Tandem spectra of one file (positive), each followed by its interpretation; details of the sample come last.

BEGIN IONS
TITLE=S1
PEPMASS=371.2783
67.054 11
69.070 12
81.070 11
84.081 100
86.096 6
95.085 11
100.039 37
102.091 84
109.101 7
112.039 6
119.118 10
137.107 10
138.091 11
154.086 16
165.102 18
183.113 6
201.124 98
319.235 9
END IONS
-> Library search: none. No confident formula. Small ions: 165.102 C9H13N2O+, 154.086 C8H12NO2+, 138.091 C8H12NO+, 137.107 C8H13N2+, 119.118 C5H15N2O+, 112.039 C5H6NO2+, 109.101 C8H13+, 102.091 C5H12NO+, 100.039 C4H6NO2+, 95.085 C7H11+, 86.096 C5H12N+, 84.081 C5H10N+, 81.070 C6H9+, 69.070 C5H9+, 67.054 C5H7+. RT = 7.5 min

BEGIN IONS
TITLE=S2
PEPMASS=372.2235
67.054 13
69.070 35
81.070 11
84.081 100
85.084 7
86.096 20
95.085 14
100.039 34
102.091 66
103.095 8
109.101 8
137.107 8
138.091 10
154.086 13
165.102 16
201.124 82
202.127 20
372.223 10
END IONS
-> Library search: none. No confident formula. Small ions: 165.102 C9H13N2O+, 154.086 C8H12NO2+, 138.091 C8H12NO+, 137.107 C8H13N2+, 109.101 C8H13+, 100.039 C4H6NO2+, 95.085 C7H11+, 86.096 C5H12N+, 84.081 C5H10N+, 81.070 C6H9+, 69.070 C5H9+, 67.054 C5H7+. RT = 7.5 min

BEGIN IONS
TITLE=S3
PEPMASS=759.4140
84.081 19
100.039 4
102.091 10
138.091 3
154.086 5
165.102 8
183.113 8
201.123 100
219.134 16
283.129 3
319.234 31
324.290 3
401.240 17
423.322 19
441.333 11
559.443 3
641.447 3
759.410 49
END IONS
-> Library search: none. Ranked ion formulas (unconfirmed): C33H63N2O17+ (score 0.16, explains 97%). Small ions: 165.102 C9H13N2O+, 154.086 C8H12NO2+, 102.091 C5H12NO+, 84.081 C5H10N+. RT = 7.5 min

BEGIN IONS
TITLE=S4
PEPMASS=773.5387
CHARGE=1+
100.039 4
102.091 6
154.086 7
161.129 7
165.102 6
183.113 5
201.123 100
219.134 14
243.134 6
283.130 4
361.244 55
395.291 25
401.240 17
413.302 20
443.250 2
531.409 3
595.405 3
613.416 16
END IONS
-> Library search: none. No confident formula. Small ions: 165.102 C9H13N2O+, 161.129 C7H17N2O2+, 154.086 C8H12NO2+, 102.091 C5H12NO+. RT = 7.5 min

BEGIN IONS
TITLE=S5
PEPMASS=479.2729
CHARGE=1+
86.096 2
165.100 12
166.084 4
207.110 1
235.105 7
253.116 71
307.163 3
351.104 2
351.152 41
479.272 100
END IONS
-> Tentative composition C23H40N2NaO7+. Another ion of the same compound would help confirm this. (p = 0.71). RT = 7.5 min.
Fragment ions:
  479.272 C23H40N2NaO7+ precursor
  351.152 C15H24N2NaO6+ (C8H16O lost)
  307.163 C14H24N2NaO4+ (C9H16O3 lost)
  253.116 C10H18N2NaO4+
  235.105 C10H16N2NaO3+
  166.084 C7H13NNaO2+
  165.100 C7H14N2NaO+

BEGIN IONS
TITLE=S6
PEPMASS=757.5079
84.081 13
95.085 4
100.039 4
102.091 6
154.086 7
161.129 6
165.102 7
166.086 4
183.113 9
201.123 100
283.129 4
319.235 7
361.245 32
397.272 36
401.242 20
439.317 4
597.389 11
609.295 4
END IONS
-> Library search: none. Ranked ion formulas (unconfirmed): C37H69N6O10+ (score 0.09, explains 97%). Small ions: 165.102 C9H13N2O+, 161.129 C7H17N2O2+, 84.081 C5H10N+. RT = 7.5 min

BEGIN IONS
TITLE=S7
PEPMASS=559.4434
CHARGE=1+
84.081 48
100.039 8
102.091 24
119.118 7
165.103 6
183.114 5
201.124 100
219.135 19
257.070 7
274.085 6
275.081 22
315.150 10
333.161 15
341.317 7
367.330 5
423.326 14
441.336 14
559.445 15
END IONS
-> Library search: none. No confident formula. Small ions: 165.103 C9H13N2O+, 119.118 C5H15N2O+, 102.091 C5H12NO+, 100.039 C4H6NO2+, 84.081 C5H10N+. RT = 7.5 min

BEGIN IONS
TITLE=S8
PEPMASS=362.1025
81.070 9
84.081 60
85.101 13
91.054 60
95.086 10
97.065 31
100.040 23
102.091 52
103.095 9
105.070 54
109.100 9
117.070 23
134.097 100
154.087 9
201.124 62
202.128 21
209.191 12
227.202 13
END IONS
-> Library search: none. Ranked ion formulas (unconfirmed): C13H20N3O7S+ (score 0.46, explains 82%). Small ions: 154.087 C8H12NO2+, 134.097 C9H12N+, 117.070 C9H9+, 105.070 C8H9+, 102.091 C5H12NO+, 100.040 C4H6NO2+, 97.065 C6H9O+, 95.086 C7H11+, 91.054 C7H7+, 85.101 C6H13+, 84.081 C5H10N+, 81.070 C6H9+. RT = 7.5 min

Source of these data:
Organism: Streptomyces coelicolor
Acquired on: Orbitrap ID-X
Preparation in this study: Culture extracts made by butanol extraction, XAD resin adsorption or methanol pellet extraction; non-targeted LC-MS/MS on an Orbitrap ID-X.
Method: Orbitrap ID-X LC-MS/MS
Extract: butanol
Data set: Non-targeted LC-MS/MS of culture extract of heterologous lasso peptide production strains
